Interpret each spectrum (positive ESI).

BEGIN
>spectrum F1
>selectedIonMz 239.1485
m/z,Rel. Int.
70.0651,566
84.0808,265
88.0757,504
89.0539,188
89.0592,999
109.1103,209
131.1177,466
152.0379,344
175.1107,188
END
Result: By mass alone: 131.1177 C6H15N2O+, 89.0592 C4H9O2+, 88.0757 C4H10NO+, 84.0808 C5H10N+, 70.0651 C4H8N+. Possible markers: 89.0592 (polyethylene glycol unit), 84.0808 (lysine or pipecolate immonium), 70.0651 (proline immonium). The spectrum may be mixed. It comes off at 10.3 min. Energy setting: 50.

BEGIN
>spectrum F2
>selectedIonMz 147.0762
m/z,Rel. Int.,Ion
72.0809,291,C4H10N+ loss of CHNO3
73.0843,308,
78.9146,109,
84.0442,999,C4H6NO+ loss of CH5NO2
113.1156,202,
129.0892,110,
130.0503,335,C5H8NO3+ loss of NH3
END
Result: [M+H]+ of C5H10N2O3, probably Glutamine, NC(=O)CCC(N)C(=O)O. Likely class: Carboxylic acids and derivatives. It comes off at 10.4 min. Energy setting: 50.
Candidates for C5H10N2O3 [M+H]+, with the chance of each: 89% Glutamine, NC(=O)CCC(N)C(=O)O; 11% none of these

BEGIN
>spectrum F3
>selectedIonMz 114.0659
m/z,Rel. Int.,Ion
43.0179,47,C2H3O+ loss of C2H5N3
44.0494,894,C2H6N+ loss of C2H2N2O
58.0650,63,C3H8N+ loss of CN2O
62.0282,30,
70.0647,50,
72.0808,149,
86.0597,52,
86.0710,81,C3H8N3+ loss of CO
97.0843,44,
114.0661,999,C4H8N3O+ precursor
END
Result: [M+H]+ of C4H7N3O, probably Creatinine, CN1CC(=O)NC1=N. Likely class: Carboxylic acids and derivatives. It comes off at 10.3 min. Energy setting: 50.
Candidates for C4H7N3O [M+H]+, with the chance of each: 87% Creatinine, CN1CC(=O)NC1=N; 13% none of these

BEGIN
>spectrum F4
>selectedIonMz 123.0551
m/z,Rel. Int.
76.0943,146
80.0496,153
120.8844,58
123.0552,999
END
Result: C6H7N2O+; most likely C6H6N2O as [M+H]+. No structure assigned. It comes off at 10.3 min. Energy setting: 50.

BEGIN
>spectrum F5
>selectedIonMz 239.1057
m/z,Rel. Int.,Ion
70.0652,139,C4H8N+
77.0210,81,
84.0808,95,C5H10N+
88.0758,175,C4H10NO+
89.0597,292,C4H9O2+
131.1181,335,C6H15N2O+
133.0850,85,C6H13O3+
239.1059,999,C8H19N2O4S+ precursor
END
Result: [M+H]+ of C8H18N2O4S, probably 4-(2-Hydroxyethyl)-1-piperazineethanesulfonic acid, O=S(=O)(O)CCN1CCN(CCO)CC1. Likely class: Diazinanes. It comes off at 10.3 min. Energy setting: 50.
Candidates for C8H18N2O4S [M+H]+, with the chance of each: 83% 4-(2-Hydroxyethyl)-1-piperazineethanesulfonic acid, O=S(=O)(O)CCN1CCN(CCO)CC1; 17% none of these

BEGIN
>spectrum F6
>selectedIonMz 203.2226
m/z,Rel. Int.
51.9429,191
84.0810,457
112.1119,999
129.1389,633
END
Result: The ion is C10H27N4+. Much of the strong signal is not assigned to this ion. It comes off at 10.4 min. Energy setting: 50.

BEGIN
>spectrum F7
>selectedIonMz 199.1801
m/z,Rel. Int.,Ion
60.0808,451,C3H10N+
74.0964,689,C4H12N+
95.0605,922,C5H7N2+
96.0573,161,
96.0639,999,
100.0757,184,C5H10NO+ loss of C6H13N
155.1369,340,
END
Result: Ion formula probably C11H23N2O+. The spectrum may be mixed. It comes off at 10.3 min. Energy setting: 50.

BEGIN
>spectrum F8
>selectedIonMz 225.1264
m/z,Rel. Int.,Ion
53.9475,336,
58.0652,999,C3H8N+
168.0691,851,C5H14NO3S+ loss of C3H7N
225.1274,447,C8H21N2O3S+ precursor
END
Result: Ion formula probably C8H21N2O3S+. It comes off at 10.4 min. Energy setting: 50.

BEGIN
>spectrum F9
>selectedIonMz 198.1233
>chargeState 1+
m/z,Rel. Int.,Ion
60.0807,266,C3H10N+ protonated trimethylamine
68.0496,62,C4H6N+
95.0602,999,C5H7N2+
154.1337,259,C8H16N3+ loss of CO2
198.1228,74,C9H16N3O2+ precursor
END
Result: [M+H]+ of C9H15N3O2, probably Hercynine, C[N+](C)(C)C(Cc1cnc[nH]1)C(=O)[O-]. Likely class: Carboxylic acids and derivatives. It comes off at 10.4 min. Energy setting: 50.
Candidates for C9H15N3O2 [M+H]+, with the chance of each: 71% Hercynine, C[N+](C)(C)C(Cc1cnc[nH]1)C(=O)[O-]; 29% none of these

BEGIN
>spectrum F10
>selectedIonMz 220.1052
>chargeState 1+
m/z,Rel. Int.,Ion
87.0067,155,
133.0376,783,C5H6N2NaO+ loss of C4H9NO
146.0688,999,C6H9N3Na+ loss of C3H6O2
161.0926,330,
END
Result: Tentatively Hercynine, C[N+](C)(C)C(Cc1cnc[nH]1)C(=O)[O-] (C9H15N3O2, [M+Na]+). Likely class: Carboxylic acids and derivatives. It comes off at 10.3 min. Energy setting: 50.
Candidates for C9H15N3O2 [M+Na]+, with the chance of each: 56% Hercynine, C[N+](C)(C)C(Cc1cnc[nH]1)C(=O)[O-]; 44% none of these

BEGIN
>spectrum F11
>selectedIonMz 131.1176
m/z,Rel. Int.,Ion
86.0966,70,C5H12N+ loss of CH3NO
88.0760,168,C4H10NO+ loss of C2H5N
131.1178,999,C6H15N2O+ precursor
END
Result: C6H15N2O+; most likely C6H14N2O as [M+H]+. No structure assigned. A better scan would help confirm this. It comes off at 10.3 min. Energy setting: 50.

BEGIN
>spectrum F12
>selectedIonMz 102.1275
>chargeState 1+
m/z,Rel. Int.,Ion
46.0651,84,C2H8N+ loss of C4H8
58.0615,33,
58.0651,80,C3H8N+ loss of C3H8
74.0963,140,C4H12N+ loss of C2H4
102.1276,999,C6H16N+ precursor
END
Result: C6H16N+; most likely C6H15N as [M+H]+. No structure assigned. Likely class: Organonitrogen compounds. It comes off at 10.4 min. Energy setting: 50.
Candidates for C6H15N [M+H]+, with the chance of each: 41% Triethylamine, CCN(CC)CC; 16% hexylamine, CCCCCCN; 43% none of these

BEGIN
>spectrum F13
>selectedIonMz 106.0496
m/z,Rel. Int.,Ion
42.0339,85,C2H4N+ loss of CH2O2 + H2O
55.0799,22,
56.8953,23,
60.0443,999,C2H6NO+ loss of CH2O2
88.0394,103,C3H6NO2+ loss of H2O
106.0496,106,C3H8NO3+ precursor
END
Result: [M+H]+ of C3H7NO3, probably SERINE, NC(CO)C(=O)O. It comes off at 10.3 min. Energy setting: 50.
Candidates for C3H7NO3 [M+H]+, with the chance of each: 85% SERINE, NC(CO)C(=O)O; 15% none of these

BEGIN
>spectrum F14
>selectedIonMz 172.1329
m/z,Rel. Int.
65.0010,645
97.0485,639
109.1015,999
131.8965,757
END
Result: The ion is C9H18NO2+. It comes off at 10.3 min. Energy setting: 50.

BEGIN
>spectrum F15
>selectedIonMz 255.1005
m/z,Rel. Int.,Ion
96.1026,224,
98.0842,250,
147.1128,999,C6H15N2O2+
207.0797,403,C7H15N2O3S+ loss of CH4O2
END
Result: C8H19N2O5S+; most likely C8H18N2O5S as [M+H]+. No structure assigned. A better scan would help confirm this. It comes off at 10.3 min. Energy setting: 50.
Candidates for C8H18N2O5S [M+H]+, with the chance of each: 17% O=S(=O)(O)CC[N+]1([O-])CCN(CCO)CC1 (in silico); 83% none of these

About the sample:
MS platform: Thermo Orbitrap Exploris 240
Run type: pooled QC
Sample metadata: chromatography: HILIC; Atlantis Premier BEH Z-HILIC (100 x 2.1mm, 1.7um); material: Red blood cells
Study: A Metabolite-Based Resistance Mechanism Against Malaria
